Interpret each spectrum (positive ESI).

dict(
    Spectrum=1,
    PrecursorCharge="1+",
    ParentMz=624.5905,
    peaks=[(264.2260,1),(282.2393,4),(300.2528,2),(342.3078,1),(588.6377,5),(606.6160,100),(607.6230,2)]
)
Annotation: The ion is C39H78NO4+. A better scan would help confirm this. Much of the strong signal is not assigned to this ion. RT = 23.3 min

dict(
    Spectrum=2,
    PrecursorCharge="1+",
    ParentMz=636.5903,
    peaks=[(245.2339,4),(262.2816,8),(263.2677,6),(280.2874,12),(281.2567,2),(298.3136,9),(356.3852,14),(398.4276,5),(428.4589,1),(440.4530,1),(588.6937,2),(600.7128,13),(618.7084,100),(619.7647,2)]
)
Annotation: The ion is C40H78NO4+. A better scan would help confirm this. Much of the strong signal is not assigned to this ion. RT = 23.4 min

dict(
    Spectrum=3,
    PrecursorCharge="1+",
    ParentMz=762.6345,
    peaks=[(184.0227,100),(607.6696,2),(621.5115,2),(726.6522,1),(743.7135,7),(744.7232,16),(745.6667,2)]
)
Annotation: Ion formula probably C43H89NO7P+. A better scan would help confirm this. RT = 23.4 min

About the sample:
Source given for the study: soil microbial community
Acquired on: LTQ Orbitrap Velos Pro
Run details: material: arid grassland soil; treatment: dry soil, no rewetting; method: LC-MS/MS positive mode, reversed-phase lipidomics; time: 0 min after wet-up
Project: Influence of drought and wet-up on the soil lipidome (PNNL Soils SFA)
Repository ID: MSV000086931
